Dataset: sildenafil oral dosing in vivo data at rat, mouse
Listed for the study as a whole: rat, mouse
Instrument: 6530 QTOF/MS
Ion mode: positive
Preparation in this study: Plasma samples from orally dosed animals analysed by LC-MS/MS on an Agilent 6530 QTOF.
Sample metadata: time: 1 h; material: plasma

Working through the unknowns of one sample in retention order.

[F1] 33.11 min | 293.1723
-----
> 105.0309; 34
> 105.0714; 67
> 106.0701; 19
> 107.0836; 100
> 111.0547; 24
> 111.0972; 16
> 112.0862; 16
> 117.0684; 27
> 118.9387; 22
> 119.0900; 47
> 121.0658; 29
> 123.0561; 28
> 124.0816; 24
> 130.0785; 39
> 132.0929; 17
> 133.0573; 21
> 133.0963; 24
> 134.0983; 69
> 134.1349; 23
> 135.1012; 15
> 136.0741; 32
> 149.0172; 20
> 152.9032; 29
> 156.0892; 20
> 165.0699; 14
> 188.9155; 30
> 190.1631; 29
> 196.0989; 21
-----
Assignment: No annotation.

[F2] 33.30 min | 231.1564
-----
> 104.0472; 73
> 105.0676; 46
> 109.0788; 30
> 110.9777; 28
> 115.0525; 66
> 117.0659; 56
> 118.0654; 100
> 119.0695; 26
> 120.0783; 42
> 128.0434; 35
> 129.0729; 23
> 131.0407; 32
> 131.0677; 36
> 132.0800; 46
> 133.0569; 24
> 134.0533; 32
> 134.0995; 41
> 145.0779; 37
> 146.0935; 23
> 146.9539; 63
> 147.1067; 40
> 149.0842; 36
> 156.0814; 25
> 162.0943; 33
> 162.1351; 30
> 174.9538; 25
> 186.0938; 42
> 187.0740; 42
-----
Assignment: Unknown.

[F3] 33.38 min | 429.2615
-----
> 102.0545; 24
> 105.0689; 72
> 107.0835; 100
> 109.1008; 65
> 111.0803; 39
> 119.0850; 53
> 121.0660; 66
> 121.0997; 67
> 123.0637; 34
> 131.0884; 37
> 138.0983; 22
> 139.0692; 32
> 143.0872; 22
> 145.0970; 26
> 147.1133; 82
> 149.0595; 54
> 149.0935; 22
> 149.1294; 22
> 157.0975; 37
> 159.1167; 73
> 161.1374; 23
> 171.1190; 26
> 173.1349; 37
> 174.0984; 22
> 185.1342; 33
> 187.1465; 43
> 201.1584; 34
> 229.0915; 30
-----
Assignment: Best ion formula, uncertain: C24H38NaO5+.

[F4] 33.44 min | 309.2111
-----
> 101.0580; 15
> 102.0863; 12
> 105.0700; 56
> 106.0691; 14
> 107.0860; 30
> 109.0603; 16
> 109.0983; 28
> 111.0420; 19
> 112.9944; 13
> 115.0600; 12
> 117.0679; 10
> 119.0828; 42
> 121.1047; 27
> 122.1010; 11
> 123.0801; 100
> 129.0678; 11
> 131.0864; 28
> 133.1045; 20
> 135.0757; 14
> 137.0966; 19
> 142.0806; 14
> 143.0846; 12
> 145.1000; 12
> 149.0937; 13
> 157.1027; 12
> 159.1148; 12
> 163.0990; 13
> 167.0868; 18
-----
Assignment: Low-mass fragments fit 107.0860 C8H11+, 105.0700 C8H9+.

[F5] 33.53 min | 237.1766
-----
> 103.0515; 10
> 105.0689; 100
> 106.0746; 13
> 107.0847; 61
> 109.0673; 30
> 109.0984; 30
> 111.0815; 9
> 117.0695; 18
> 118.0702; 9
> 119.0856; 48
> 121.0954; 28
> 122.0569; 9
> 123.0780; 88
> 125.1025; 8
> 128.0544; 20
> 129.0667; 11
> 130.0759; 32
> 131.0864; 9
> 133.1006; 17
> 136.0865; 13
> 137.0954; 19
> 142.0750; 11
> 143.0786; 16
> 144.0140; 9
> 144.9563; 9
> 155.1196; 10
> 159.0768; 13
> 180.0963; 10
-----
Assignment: Unassigned.

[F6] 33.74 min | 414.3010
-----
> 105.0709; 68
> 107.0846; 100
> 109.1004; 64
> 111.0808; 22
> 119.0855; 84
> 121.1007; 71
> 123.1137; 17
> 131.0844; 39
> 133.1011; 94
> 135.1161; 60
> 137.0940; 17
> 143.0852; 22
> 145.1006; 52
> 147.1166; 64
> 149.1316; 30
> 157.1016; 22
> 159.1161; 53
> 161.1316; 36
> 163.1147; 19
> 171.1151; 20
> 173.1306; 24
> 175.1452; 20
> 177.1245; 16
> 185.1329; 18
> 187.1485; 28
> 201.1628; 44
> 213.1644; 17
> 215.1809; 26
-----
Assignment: Composition C26H40NO3+; not identified further.

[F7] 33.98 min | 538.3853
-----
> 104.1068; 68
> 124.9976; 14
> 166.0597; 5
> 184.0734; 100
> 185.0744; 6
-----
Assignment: Ion C27H57NO7P+, likely [M+H]+ of C27H56NO7P; structure open. Likely class: Glycerophospholipids.

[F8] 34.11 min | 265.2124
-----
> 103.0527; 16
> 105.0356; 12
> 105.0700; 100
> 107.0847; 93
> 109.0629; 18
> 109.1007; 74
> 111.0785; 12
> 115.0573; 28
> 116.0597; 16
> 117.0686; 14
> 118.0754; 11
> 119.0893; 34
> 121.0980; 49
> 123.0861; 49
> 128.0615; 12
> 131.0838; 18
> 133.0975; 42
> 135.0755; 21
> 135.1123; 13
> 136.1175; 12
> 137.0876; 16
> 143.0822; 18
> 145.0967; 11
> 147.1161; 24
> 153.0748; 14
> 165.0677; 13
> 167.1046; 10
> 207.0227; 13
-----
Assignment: Low-mass fragments fit 133.0975 C5H13N2O2+.

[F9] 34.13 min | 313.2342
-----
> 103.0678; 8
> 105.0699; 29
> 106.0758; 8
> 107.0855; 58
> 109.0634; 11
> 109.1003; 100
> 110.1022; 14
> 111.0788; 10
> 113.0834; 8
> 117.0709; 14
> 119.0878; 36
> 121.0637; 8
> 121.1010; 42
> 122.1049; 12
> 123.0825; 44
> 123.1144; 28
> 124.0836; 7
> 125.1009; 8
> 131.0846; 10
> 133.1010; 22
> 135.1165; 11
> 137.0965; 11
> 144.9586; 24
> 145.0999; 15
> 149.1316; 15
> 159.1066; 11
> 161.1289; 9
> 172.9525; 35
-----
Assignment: Low-mass fragments fit 107.0855 C8H11+, 105.0699 C8H9+.

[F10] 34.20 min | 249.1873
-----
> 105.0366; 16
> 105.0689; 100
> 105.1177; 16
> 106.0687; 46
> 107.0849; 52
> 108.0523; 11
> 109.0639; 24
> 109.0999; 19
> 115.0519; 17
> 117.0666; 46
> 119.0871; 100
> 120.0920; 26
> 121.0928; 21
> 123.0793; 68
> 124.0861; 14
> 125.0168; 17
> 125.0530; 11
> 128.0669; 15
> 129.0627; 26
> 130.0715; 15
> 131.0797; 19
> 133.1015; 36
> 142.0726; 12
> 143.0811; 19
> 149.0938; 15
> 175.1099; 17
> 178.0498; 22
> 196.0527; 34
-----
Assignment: Unassigned.

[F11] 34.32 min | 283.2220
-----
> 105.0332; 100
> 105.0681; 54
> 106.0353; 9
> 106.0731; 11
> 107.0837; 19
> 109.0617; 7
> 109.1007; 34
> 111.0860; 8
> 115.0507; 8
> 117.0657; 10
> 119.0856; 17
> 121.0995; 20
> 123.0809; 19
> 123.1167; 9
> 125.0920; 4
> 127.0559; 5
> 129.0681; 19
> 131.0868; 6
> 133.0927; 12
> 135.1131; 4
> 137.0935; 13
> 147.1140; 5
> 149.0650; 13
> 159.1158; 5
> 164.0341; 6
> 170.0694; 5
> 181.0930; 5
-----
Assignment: Low-mass fragments fit 123.1167 C9H15+.

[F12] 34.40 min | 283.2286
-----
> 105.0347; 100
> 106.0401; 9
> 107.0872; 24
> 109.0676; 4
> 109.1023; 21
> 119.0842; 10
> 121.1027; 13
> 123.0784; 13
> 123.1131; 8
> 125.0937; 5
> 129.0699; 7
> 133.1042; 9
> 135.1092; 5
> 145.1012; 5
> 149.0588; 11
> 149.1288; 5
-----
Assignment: Unknown.

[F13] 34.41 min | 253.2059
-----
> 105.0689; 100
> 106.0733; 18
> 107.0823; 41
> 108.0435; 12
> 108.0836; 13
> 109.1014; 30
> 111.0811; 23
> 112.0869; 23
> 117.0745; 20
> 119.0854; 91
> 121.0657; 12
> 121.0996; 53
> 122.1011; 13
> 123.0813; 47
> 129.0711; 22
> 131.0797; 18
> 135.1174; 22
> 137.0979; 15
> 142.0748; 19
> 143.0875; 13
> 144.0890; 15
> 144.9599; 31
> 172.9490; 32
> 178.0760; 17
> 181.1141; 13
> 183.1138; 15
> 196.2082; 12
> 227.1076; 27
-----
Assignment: Unknown.

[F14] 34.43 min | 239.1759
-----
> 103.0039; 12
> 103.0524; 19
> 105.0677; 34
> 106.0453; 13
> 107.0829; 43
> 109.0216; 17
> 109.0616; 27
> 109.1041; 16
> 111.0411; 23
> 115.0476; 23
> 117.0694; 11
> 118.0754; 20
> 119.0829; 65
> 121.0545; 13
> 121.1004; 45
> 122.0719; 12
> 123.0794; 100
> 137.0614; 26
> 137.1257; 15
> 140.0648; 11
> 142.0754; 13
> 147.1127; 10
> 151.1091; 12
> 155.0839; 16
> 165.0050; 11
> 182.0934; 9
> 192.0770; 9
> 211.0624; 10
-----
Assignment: Best ion formula, uncertain: C13H23N2O2+. Much of the strong signal is not assigned to this ion.

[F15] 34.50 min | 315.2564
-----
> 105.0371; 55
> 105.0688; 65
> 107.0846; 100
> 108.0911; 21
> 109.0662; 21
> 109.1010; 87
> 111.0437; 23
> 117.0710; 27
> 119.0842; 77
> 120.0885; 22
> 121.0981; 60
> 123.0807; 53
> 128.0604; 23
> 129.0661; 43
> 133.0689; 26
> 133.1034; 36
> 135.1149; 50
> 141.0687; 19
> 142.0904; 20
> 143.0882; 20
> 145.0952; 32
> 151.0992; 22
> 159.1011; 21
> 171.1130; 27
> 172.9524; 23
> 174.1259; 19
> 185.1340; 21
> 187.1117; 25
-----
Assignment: Low-mass fragments fit 111.0437 C6H7O2+, 109.1010 C8H13+.

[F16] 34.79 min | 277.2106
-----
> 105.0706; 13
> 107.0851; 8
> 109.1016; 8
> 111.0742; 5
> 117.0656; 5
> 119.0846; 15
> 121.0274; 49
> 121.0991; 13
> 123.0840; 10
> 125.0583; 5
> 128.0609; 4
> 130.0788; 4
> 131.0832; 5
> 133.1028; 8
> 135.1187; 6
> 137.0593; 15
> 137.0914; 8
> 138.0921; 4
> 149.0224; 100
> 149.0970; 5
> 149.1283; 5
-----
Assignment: No confident match or formula.

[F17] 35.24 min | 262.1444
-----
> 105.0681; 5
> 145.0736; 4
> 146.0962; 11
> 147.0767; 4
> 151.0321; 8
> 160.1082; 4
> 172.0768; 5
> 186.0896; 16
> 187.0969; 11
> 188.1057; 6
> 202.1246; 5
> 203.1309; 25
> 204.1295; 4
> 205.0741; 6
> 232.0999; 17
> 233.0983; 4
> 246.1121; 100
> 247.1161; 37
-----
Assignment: Ion C15H20NO3+, likely [M+H]+ of C15H19NO3; structure open. A better scan would help confirm this.

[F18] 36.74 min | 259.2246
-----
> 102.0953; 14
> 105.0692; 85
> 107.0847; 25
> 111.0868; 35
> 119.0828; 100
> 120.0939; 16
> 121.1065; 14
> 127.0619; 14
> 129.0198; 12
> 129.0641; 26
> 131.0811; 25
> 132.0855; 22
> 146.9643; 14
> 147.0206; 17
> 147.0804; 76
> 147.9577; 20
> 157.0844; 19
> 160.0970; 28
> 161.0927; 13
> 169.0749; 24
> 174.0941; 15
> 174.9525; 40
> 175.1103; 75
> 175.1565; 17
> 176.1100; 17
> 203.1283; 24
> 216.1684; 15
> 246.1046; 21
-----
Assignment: No annotation.

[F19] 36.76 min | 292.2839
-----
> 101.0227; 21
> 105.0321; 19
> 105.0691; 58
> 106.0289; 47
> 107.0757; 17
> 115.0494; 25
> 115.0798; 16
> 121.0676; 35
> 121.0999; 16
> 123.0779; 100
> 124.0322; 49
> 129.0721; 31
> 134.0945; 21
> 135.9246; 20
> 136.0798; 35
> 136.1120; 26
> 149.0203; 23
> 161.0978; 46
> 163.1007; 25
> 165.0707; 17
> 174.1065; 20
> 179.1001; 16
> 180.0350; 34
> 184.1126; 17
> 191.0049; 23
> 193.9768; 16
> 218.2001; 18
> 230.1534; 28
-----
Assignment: No confident match or formula.
